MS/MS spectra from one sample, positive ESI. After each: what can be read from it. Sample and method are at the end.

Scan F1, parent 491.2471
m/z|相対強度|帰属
264.1404|18|
263.1373|100|C14H19N2O3+
233.1268|4|C13H17N2O2+
229.1534|18|C11H21N2O3+
229.1164|9|C10H17N2O4+
227.1009|4|C10H15N2O4+
213.1218|8|C10H17N2O3+
209.0908|5|C10H13N2O3+
201.1229|17|C9H17N2O3+
199.1065|4|
181.0964|6|C9H13N2O2+
169.1321|4|
166.0854|9|C9H12NO2+
120.0802|5|
102.0547|6|C4H8NO2+
72.0815|5|C4H10N+
70.0656|12|C4H8N+
ID: Ion formula probably C24H35N4O7+. A better scan would help confirm this. Estimated probability 0.69. Retention time: 215 s.
Possible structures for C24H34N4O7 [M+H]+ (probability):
  CC(C)C(N)C(=O)NC(CCC(=O)O)C(=O)N1CCCC1C(=O)NC(Cc1ccccc1)C(=O)O (in silico): 13%
  none of these: 87%

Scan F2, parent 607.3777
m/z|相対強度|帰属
607.3770|7|C30H51N6O7+ (precursor)
492.3145|4|C25H42N5O5+ (C5H9NO2 lost)
396.2664|8|
395.2630|33|
393.2472|4|
367.2683|12|
312.1897|5|C15H26N3O4+
297.1985|16|
296.1952|94|C15H26N3O3+
214.1250|12|
213.1221|100|C10H17N2O3+
198.1307|9|
197.1275|77|C10H17N2O2+
170.1353|3|
169.1327|29|C9H17N2O+
116.0701|5|C5H10NO2+
ID: Tentatively CC(C)C(NC(=O)C1CCCN1)C(=O)NC(C(=O)NC(C(=O)N1CCCC1C(=O)N1CCCC1C(=O)O)C(C)C)C(C)C or a related isomer (C30H50N6O7, [M+H]+). Estimated probability 0.65. Retention time: 216 s.
Possible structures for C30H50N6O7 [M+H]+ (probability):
  CC(C)C(NC(=O)C1CCCN1)C(=O)NC(C(=O)NC(C(=O)N1CCCC1C(=O)N1CCCC1C(=O)O)C(C)C)C(C)C: 65%
  CC(C)C(N)C(=O)N1CCCC1C(=O)NC(C(=O)NC(C(=O)N1CCCC1C(=O)N1CCCC1C(=O)O)C(C)C)C(C)C (in silico): 4%
  none of these: 31%

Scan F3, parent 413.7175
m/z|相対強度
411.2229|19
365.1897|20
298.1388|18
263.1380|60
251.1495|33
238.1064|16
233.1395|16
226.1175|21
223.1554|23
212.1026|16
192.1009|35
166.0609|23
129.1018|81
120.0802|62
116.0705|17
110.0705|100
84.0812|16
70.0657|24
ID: Fragments with one fitting formula: 116.0705 C5H10NO2+, 84.0812 C5H10N+, 70.0657 C4H8N+. Often a marker: 84.0812 (lysine or pipecolate immonium), 70.0657 (proline immonium); isomers are possible. Retention time: 219 s.

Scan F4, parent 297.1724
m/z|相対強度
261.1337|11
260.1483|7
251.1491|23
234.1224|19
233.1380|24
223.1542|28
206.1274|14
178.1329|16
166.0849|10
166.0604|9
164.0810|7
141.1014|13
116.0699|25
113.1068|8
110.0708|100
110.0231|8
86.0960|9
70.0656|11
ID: Fragments with one fitting formula: 113.1068 C6H13N2+, 86.0960 C5H12N+, 70.0656 C4H8N+. Retention time: 219 s.

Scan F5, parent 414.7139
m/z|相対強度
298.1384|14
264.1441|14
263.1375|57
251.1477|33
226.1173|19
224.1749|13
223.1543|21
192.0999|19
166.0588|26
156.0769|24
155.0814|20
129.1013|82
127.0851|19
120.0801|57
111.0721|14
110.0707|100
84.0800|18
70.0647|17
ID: Fragments with one fitting formula: 84.0800 C5H10N+, 70.0647 C4H8N+. Often a marker: 84.0800 (lysine or pipecolate immonium), 70.0647 (proline immonium); isomers are possible. Retention time: 220 s.

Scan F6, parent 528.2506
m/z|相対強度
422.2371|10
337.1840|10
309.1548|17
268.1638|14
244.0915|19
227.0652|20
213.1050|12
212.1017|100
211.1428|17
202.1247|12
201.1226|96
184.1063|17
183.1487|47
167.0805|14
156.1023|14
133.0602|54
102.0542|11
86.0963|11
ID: Fragments with one fitting formula: 156.1023 C8H14NO2+, 102.0542 C4H8NO2+, 86.0963 C5H12N+. Retention time: 221 s.

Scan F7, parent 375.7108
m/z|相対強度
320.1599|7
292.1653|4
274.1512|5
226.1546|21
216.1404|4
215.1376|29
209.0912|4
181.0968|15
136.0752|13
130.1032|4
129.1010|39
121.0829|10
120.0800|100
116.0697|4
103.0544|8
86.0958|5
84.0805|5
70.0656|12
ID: Fragments with one fitting formula: 103.0544 C8H7+, 86.0958 C5H12N+, 84.0805 C5H10N+, 70.0656 C4H8N+. Retention time: 221 s.

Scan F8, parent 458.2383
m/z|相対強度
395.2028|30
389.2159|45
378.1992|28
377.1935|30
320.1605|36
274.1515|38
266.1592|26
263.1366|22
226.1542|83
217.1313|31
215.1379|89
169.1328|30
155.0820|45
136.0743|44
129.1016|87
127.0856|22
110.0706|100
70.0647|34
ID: Fragments with one fitting formula: 70.0647 C4H8N+. Often a marker: 70.0647 (proline immonium); isomers are possible. Retention time: 221 s.

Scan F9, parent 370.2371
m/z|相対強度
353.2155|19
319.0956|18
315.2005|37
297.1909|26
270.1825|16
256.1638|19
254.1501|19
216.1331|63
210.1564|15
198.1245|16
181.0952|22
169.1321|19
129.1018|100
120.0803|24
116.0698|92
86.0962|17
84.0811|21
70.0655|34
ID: Fragments with one fitting formula: 116.0698 C5H10NO2+, 86.0962 C5H12N+, 84.0811 C5H10N+, 70.0655 C4H8N+. Often a marker: 86.0962 (leucine or isoleucine immonium), 84.0811 (lysine or pipecolate immonium), 70.0655 (proline immonium); isomers are possible. Retention time: 222 s.

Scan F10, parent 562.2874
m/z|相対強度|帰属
360.1929|8|
316.1326|5|C13H22N3O4S+
230.1563|13|
229.1537|100|C11H21N2O3+
203.1010|14|C8H15N2O4+
185.0911|19|C8H13N2O3+
183.1475|5|
175.1070|10|C7H15N2O3+
141.0643|3|
130.0856|5|C6H12NO2+
104.0518|11|C4H10NS+
ID: Likely formula C24H43N5O8S ([M+H]+, ion C24H44N5O8S+). Estimated probability 0.90. Retention time: 222 s.

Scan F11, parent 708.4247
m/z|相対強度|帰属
708.4247|21|C34H58N7O9+ (precursor)
497.3142|28|
496.3094|100|
478.3009|12|
468.3163|16|
398.2448|20|
397.2428|99|
395.2637|10|
369.2468|17|
312.1900|12|
299.1779|9|
298.1749|59|
296.1959|19|C15H26N3O3+
214.1257|11|
213.1223|83|C10H17N2O3+
199.1072|13|C9H15N2O3+
197.1280|22|C10H17N2O2+
169.1326|12|C9H17N2O+
ID: [M+H]+ of C34H57N7O9; probably CC(C)C(NC(=O)C(NC(=O)C1CCCN1C(=O)C(N)C(C)O)C(C)C)C(=O)NC(C(=O)N1CCCC1C(=O)N1CCCC1C(=O)O)C(C)C or a near isomer. Estimated probability 0.79. Retention time: 223 s.
Possible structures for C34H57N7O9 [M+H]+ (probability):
  CC(C)C(NC(=O)C(NC(=O)C1CCCN1C(=O)C(N)C(C)O)C(C)C)C(=O)NC(C(=O)N1CCCC1C(=O)N1CCCC1C(=O)O)C(C)C: 79%
  none of these: 21%

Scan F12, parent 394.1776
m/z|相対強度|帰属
394.1788|4|C19H28N3O4S+ (precursor)
264.1407|14|
263.1375|100|C14H19N2O3+ (C5H9NOS lost)
247.1101|10|
217.1325|4|
201.1048|5|C9H17N2OS+ (C10H11NO3 lost)
181.0963|5|C9H13N2O2+
166.0866|4|
120.0798|16|
104.0526|19|C4H10NS+
70.0654|13|C4H8N+
ID: [M+H]+ of C19H27N3O4S; probably Met-Pro-Phe, CSCCC(N)C(=O)N1CCCC1C(=O)NC(Cc1ccccc1)C(=O)O or a near isomer. Likely class: Carboxylic acids and derivatives. Estimated probability 0.73. Retention time: 224 s.
Possible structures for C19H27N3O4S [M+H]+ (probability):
  Met-Pro-Phe, CSCCC(N)C(=O)N1CCCC1C(=O)NC(Cc1ccccc1)C(=O)O: 73%
  none of these: 27%

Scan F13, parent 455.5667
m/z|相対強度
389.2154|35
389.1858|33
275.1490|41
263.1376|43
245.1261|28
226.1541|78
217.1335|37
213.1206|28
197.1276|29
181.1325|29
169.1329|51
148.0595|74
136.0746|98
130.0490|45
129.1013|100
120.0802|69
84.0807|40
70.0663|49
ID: Fragments with one fitting formula: 84.0807 C5H10N+. Often a marker: 84.0807 (lysine or pipecolate immonium); isomers are possible. Retention time: 225 s.

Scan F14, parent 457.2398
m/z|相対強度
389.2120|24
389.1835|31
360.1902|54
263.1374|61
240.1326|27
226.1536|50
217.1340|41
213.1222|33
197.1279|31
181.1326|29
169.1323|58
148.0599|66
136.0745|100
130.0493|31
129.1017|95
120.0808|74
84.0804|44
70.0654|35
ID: Fragments with one fitting formula: 130.0493 C5H8NO3+, 84.0804 C5H10N+, 70.0654 C4H8N+. Often a marker: 84.0804 (lysine or pipecolate immonium), 70.0654 (proline immonium); isomers are possible. Retention time: 225 s.

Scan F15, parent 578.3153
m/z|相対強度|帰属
408.1881|7|C18H26N5O6+ (C10H18O2 lost)
320.1573|6|
301.1930|6|
300.1905|51|C14H26N3O4+
280.1362|6|
279.1328|35|C14H19N2O4+
263.1362|6|
261.1213|16|
235.1416|14|
233.1274|12|C13H17N2O2+
217.1337|6|C13H17N2O+
202.1251|13|
201.1223|100|C9H17N2O3+
173.1276|56|C8H17N2O2+
173.0918|24|C7H13N2O3+
136.0746|38|C8H10NO+
120.0801|9|
116.0696|24|C5H10NO2+
ID: Likely formula C28H43N5O8 ([M+H]+, ion C28H44N5O8+). Estimated probability 0.90. Retention time: 226 s.
Possible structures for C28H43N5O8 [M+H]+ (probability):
  CC(C)CC(NC(=O)C(N)CO)C(=O)NC(C(=O)NC(Cc1ccc(O)cc1)C(=O)N1CCCC1C(=O)O)C(C)C (in silico): 10%
  none of these: 90%

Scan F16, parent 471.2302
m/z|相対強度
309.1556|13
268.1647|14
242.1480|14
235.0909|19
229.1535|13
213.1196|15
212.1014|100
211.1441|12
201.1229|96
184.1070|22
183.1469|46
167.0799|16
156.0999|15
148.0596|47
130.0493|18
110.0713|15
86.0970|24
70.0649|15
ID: Fragments with one fitting formula: 130.0493 C5H8NO3+, 86.0970 C5H12N+, 70.0649 C4H8N+. Often a marker: 86.0970 (leucine or isoleucine immonium); isomers are possible. Retention time: 226 s.

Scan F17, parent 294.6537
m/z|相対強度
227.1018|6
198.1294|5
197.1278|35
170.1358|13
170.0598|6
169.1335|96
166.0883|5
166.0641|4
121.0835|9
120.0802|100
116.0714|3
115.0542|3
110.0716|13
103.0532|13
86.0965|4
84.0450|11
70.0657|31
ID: Fragments with one fitting formula: 84.0450 C4H6NO+, 70.0657 C4H8N+. Often a marker: 70.0657 (proline immonium); isomers are possible. Retention time: 227 s.

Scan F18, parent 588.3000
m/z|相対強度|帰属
588.2992|20|C29H42N5O8+ (precursor)
392.1801|9|C19H26N3O6+ (C10H16N2O2 lost)
374.1695|8|C19H24N3O5+
327.1724|10|
326.1696|55|C15H24N3O5+
264.1407|15|
263.1377|100|C14H19N2O3+
229.1170|4|
209.0912|23|C10H13N2O3+
199.1078|4|C9H15N2O3+
198.1309|8|
197.1275|72|C10H17N2O2+
181.0965|18|C9H13N2O2+
170.1356|10|
169.1328|94|C9H17N2O+
166.0856|29|C9H12NO2+
120.0803|8|
70.0655|10|C4H8N+
ID: [M+H]+ of C29H41N5O8; probably CC(C)C(NC(=O)C1CCCN1)C(=O)NC(CCC(=O)O)C(=O)N1CCCC1C(=O)NC(Cc1ccccc1)C(=O)O or a near isomer. Likely class: Polypeptides. Estimated probability 0.80. Retention time: 227 s.
Possible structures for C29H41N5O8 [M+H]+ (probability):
  CC(C)C(NC(=O)C1CCCN1)C(=O)NC(CCC(=O)O)C(=O)N1CCCC1C(=O)NC(Cc1ccccc1)C(=O)O: 80%
  none of these: 20%

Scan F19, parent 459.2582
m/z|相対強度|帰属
264.1409|17|
263.1375|100|C14H19N2O3+ (C10H16N2O2 lost)
217.1325|12|C13H17N2O+
216.1414|3|
215.1379|27|C10H19N2O3+
197.1272|7|C10H17N2O2+
170.1358|3|
169.1329|32|C9H17N2O+
120.0804|3|
70.0654|13|C4H8N+
ID: Likely formula C24H34N4O5 ([M+H]+, ion C24H35N4O5+). A better scan would help confirm this. Estimated probability 0.84. Retention time: 227 s.
Possible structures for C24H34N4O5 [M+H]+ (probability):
  CC(C)C(N)C(=O)N1CCCC1C(=O)N1CCCC1C(=O)NC(Cc1ccccc1)C(=O)O (in silico): 12%
  none of these: 88%

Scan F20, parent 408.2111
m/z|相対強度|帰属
279.1681|8|C15H23N2O3+ (C5H7NO3 lost)
216.1411|10|
215.1382|100|C10H19N2O3+ (C10H11NO3 lost)
197.1277|48|C10H17N2O2+
173.1280|6|C8H17N2O2+
170.1166|13|C9H16NO2+
166.0854|33|C9H12NO2+
155.0821|7|C7H11N2O2+
152.1049|7|
141.0655|10|C6H9N2O2+
136.0748|14|C8H10NO+
129.1022|6|C6H13N2O+
129.0659|7|C5H9N2O2+
120.0804|62|
110.0698|5|C5H8N3+
102.0546|22|C4H8NO2+
86.0963|39|C5H12N+
84.0446|11|C4H6NO+
ID: Tentatively Glu-Ile-Phe, CCC(C)C(NC(=O)C(N)CCC(=O)O)C(=O)NC(Cc1ccccc1)C(=O)O or a related isomer (C20H29N3O6, [M+H]+). Likely class: Polypeptides. Estimated probability 0.53. Retention time: 228 s.
Possible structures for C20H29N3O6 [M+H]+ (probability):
  Glu-Leu-Phe, CC(C)CC(NC(=O)C(N)CCC(=O)O)C(=O)NC(Cc1ccccc1)C(=O)O: 30%
  Glu-Ile-Phe, CCC(C)C(NC(=O)C(N)CCC(=O)O)C(=O)NC(Cc1ccccc1)C(=O)O: 28%
  none of these: 42%

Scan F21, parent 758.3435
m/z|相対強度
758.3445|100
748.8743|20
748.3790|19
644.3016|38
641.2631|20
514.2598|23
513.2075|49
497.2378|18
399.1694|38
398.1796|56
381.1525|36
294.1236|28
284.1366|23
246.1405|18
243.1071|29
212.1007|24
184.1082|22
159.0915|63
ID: Candidate ion formulas, none certain: C45H48N3O8+ (92% of fragment height). Retention time: 228 s.

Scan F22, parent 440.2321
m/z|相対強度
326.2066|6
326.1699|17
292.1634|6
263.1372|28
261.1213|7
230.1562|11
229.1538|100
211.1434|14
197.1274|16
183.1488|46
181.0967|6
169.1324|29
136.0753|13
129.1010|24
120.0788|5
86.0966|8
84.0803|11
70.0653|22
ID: Fragments with one fitting formula: 86.0966 C5H12N+, 84.0803 C5H10N+, 70.0653 C4H8N+. Often a marker: 70.0653 (proline immonium); isomers are possible. Retention time: 229 s.

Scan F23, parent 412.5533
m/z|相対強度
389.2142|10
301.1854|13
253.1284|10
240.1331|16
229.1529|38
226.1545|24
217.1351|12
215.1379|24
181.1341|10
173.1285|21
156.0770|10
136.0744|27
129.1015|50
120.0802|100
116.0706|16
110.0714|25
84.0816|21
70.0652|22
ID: Fragments with one fitting formula: 116.0706 C5H10NO2+, 84.0816 C5H10N+, 70.0652 C4H8N+. Often a marker: 84.0816 (lysine or pipecolate immonium), 70.0652 (proline immonium); isomers are possible. Retention time: 230 s.

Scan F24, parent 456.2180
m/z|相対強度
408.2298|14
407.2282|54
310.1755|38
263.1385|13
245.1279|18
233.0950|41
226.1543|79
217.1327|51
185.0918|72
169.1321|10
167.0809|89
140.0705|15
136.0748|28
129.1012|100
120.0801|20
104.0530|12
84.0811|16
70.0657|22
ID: Fragments with one fitting formula: 84.0811 C5H10N+, 70.0657 C4H8N+. Often a marker: 84.0811 (lysine or pipecolate immonium), 70.0657 (proline immonium); isomers are possible. Candidate ion formulas, none certain: C17H34N3O11+ (97% of fragment height). Retention time: 231 s.

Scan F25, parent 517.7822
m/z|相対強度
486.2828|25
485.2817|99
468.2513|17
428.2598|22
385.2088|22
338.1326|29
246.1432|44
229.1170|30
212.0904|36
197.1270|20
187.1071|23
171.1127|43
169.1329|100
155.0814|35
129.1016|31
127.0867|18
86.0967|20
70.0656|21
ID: Fragments with one fitting formula: 86.0967 C5H12N+, 70.0656 C4H8N+. Often a marker: 86.0967 (leucine or isoleucine immonium), 70.0656 (proline immonium); isomers are possible. Retention time: 231 s.

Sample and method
Source given for the study: food metagenome
MS platform: maXis
Study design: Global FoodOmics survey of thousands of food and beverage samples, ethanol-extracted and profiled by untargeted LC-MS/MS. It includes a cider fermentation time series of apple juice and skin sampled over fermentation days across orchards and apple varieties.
Extract: ethanol-water
Material: food
Method: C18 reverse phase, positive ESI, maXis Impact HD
Study: GFOP - Food - Plate1-26;28
